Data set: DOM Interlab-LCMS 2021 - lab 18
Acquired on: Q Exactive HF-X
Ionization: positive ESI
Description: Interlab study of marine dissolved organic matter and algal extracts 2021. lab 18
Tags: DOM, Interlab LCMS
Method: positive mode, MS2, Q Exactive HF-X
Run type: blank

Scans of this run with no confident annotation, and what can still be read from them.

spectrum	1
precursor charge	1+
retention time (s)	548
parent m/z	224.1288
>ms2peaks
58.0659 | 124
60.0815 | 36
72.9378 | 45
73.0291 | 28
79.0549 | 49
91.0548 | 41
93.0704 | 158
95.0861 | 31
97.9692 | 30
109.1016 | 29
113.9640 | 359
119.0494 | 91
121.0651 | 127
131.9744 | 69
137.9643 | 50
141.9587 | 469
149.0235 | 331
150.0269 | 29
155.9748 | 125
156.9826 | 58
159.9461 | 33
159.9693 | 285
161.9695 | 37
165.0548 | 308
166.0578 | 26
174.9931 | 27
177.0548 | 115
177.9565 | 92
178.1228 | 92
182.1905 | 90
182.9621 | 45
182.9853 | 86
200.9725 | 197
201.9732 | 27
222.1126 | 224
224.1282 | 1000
Ion formula probably C12H18NO3+. This spectrum alone may not be enough to confirm it.

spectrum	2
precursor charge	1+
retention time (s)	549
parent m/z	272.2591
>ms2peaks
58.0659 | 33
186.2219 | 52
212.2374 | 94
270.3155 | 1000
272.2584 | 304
Ion formula probably C16H34NO2+. This scan alone may not settle the call. Some main peaks are unassigned, so the spectrum may be mixed.

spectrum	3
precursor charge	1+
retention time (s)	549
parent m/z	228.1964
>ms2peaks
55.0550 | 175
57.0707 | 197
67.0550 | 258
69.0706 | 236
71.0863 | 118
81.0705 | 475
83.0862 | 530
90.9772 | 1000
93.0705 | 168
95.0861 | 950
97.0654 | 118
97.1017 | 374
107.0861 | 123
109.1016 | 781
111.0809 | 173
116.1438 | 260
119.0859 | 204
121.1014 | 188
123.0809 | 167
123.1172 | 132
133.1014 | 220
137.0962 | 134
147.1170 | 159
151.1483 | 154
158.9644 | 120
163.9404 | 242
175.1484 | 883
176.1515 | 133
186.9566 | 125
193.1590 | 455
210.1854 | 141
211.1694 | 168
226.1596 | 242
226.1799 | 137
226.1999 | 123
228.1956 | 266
Ion formula C13H26NO2+; adduct and structure open. Estimated probability 0.99.
Peak formulas, by exact mass: 228.1956 = C13H26NO2+ precursor | 211.1694 = C13H23O2+ (loss of NH3) | 210.1854 = C13H24NO+ (loss of H2O) | 193.1590 = C13H21O+ (loss of H2O + NH3) | 175.1484 = C13H19+ (loss of 2 H2O + NH3) | 151.1483 = C11H19+ (loss of C2H7NO2) | 147.1170 = C11H15+ (loss of C2H11NO2) | 133.1014 = C10H13+ (loss of C3H13NO2) | 123.1172 = C9H15+ | 123.0809 = C8H11O+ | 121.1014 = C9H13+ | 119.0859 = C9H11+ | 116.1438 = C7H18N+ | 111.0809 = C7H11O+ | 109.1016 = C8H13+ | 107.0861 = C8H11+ | 97.1017 = C7H13+ | 97.0654 = C6H9O+ | 95.0861 = C7H11+ | 93.0705 = C7H9+ | 83.0862 = C6H11+ | 81.0705 = C6H9+ | 71.0863 = C5H11+ | 69.0706 = C5H9+ | 67.0550 = C5H7+ | 57.0707 = C4H9+ | 55.0550 = C4H7+

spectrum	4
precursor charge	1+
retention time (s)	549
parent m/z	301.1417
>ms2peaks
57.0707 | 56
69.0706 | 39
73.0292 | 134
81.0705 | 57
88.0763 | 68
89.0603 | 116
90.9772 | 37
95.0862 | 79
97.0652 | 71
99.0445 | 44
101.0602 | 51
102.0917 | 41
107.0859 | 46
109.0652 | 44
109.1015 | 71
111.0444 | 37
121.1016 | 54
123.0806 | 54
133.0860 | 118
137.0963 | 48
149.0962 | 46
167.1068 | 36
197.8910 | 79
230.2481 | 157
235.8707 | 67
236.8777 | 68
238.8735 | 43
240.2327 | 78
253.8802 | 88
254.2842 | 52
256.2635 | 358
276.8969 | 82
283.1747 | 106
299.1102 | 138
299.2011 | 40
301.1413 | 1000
Ion formula probably C16H22NaO4+.

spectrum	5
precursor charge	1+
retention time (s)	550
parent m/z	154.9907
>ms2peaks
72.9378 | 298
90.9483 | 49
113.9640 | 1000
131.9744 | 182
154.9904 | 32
Reads as inorganic or metal-containing ion. Estimated probability 0.80.

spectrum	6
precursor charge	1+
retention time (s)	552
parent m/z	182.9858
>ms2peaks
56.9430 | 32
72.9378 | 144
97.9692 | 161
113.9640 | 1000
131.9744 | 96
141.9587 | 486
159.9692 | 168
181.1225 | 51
Reads as inorganic or metal-containing ion. Estimated probability 0.80.

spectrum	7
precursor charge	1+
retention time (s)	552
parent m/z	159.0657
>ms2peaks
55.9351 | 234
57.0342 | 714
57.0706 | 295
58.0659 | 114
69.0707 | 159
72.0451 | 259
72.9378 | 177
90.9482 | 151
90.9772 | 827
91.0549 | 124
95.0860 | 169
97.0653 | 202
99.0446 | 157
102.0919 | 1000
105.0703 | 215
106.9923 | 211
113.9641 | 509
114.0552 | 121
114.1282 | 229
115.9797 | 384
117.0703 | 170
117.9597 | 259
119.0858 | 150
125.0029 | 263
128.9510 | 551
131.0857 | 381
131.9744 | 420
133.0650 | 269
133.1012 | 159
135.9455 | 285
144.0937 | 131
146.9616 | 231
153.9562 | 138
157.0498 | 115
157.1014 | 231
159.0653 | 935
Ion formula probably C7H11O4+. Possibly formed in the source.

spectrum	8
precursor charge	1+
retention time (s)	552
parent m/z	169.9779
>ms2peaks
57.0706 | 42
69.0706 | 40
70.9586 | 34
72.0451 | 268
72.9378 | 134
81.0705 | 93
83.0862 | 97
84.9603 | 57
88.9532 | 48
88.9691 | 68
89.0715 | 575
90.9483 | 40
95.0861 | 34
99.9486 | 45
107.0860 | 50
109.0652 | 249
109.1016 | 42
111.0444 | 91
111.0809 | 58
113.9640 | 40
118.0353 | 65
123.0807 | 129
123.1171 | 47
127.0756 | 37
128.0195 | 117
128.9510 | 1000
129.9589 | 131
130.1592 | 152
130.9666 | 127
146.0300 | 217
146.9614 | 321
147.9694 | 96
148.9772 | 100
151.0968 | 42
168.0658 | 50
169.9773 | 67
Likely iron adduct ion: FeC4H6N2O2+. Estimated probability 0.97.

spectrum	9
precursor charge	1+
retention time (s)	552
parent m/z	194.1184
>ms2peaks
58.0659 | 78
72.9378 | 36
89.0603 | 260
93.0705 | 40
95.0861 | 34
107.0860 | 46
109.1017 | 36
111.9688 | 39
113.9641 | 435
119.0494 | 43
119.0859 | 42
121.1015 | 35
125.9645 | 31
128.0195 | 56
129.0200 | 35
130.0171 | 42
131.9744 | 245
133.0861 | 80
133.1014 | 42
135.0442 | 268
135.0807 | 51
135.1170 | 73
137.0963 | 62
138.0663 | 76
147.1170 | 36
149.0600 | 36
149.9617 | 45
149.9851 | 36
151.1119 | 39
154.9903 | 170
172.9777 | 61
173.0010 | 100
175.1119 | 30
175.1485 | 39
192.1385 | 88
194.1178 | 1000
C11H16NO2+; most likely C11H15NO2 as [M+H]+. No structure assigned.

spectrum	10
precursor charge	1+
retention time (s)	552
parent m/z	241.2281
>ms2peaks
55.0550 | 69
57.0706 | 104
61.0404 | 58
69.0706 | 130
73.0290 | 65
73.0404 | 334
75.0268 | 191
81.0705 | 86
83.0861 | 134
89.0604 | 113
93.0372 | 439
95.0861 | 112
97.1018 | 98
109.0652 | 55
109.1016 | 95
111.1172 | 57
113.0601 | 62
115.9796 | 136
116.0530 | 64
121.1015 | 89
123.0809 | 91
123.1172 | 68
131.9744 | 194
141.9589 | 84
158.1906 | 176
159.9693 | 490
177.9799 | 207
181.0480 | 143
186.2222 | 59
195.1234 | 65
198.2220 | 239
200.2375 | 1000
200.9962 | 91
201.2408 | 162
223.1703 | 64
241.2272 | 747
Ion formula probably C14H29N2O+. This spectrum alone may not be enough to confirm it.

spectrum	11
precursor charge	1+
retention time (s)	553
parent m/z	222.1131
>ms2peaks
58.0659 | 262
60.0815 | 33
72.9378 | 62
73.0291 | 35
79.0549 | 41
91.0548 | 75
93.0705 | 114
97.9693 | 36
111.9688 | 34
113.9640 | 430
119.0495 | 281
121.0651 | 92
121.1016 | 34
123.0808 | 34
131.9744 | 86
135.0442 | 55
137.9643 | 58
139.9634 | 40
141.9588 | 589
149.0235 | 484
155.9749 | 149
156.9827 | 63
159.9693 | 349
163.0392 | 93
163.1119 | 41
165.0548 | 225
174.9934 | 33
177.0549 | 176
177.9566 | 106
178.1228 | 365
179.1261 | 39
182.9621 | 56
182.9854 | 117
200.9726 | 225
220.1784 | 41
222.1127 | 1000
Ion formula probably C12H16NO3+.

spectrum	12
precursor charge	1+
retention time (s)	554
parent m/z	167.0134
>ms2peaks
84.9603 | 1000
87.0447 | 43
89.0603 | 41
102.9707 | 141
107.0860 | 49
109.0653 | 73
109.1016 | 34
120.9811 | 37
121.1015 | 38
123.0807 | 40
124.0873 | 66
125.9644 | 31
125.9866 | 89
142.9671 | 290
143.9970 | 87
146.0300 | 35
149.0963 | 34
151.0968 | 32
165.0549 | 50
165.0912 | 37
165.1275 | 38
Reads as inorganic or metal-containing ion. This scan alone may not settle the call. Estimated probability 0.78.

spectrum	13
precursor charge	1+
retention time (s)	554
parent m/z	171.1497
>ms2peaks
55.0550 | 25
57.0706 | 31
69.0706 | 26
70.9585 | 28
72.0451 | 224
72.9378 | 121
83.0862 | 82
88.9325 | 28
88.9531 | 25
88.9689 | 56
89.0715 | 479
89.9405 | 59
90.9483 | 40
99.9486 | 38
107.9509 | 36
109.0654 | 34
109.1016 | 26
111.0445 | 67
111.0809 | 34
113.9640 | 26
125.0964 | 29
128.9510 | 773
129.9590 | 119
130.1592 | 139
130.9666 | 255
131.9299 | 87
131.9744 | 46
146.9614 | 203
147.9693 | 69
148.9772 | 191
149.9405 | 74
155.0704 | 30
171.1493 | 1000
Ion formula probably C9H19N2O+. This spectrum alone may not be enough to confirm it. Some main peaks are unassigned, so the spectrum may be mixed.

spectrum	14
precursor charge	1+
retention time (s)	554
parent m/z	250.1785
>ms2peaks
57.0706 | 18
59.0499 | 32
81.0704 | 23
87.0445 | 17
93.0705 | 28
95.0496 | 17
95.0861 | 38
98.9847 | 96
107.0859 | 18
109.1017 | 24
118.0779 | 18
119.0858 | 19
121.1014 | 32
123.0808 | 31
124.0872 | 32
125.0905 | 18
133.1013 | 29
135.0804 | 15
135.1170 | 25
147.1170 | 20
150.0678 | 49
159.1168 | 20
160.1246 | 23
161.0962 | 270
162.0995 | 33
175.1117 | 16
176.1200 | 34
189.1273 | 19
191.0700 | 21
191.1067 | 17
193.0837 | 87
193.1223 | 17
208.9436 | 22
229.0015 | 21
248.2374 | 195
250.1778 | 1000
Ion formula C13H25NNaO2+; adduct and structure open. Another ion of the same compound would help confirm this.

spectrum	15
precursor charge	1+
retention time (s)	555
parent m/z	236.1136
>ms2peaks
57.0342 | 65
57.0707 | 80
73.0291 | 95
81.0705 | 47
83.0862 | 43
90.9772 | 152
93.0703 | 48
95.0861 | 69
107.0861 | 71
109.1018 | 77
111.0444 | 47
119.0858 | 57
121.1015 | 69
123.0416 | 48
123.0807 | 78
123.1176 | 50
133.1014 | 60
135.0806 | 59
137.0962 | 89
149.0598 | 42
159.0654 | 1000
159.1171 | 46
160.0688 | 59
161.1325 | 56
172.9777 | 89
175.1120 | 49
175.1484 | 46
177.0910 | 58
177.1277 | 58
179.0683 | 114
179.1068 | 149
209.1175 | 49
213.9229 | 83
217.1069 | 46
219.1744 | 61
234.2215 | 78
[M+NH4]+ of C9H14O6; best candidate, uncertain: triacetin, CC(=O)OCC(COC(C)=O)OC(C)=O. Estimated probability 0.57.
Peak formulas, by exact mass: 159.0654 = C7H11O4+ (loss of C2H7NO2) | 123.0807 = C8H11O+ | 111.0444 = C6H7O2+ | 109.1018 = C8H13+ | 107.0861 = C8H11+ | 95.0861 = C7H11+ | 93.0703 = C7H9+ | 83.0862 = C6H11+ | 81.0705 = C6H9+ | 73.0291 = C3H5O2+ | 57.0707 = C4H9+ | 57.0342 = C3H5O+
Structure candidates for C9H14O6 [M+NH4]+, most likely first: 0.57 triacetin, CC(=O)OCC(COC(C)=O)OC(C)=O | 0.05 dimethyl 3-acetyloxypentanedioate, COC(=O)CC(CC(=O)OC)OC(C)=O | 0.38 something else

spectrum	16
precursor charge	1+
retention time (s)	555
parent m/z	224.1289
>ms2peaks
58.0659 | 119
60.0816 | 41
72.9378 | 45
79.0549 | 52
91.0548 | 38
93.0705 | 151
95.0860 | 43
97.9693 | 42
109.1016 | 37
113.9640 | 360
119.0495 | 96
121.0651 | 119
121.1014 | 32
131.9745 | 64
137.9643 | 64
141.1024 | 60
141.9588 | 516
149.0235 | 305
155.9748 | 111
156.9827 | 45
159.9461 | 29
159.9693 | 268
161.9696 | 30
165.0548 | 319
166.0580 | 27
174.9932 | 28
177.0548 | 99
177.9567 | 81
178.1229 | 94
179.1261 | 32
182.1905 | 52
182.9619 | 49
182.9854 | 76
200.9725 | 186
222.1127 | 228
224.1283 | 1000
Ion formula probably C12H18NO3+. This spectrum alone may not be enough to confirm it.
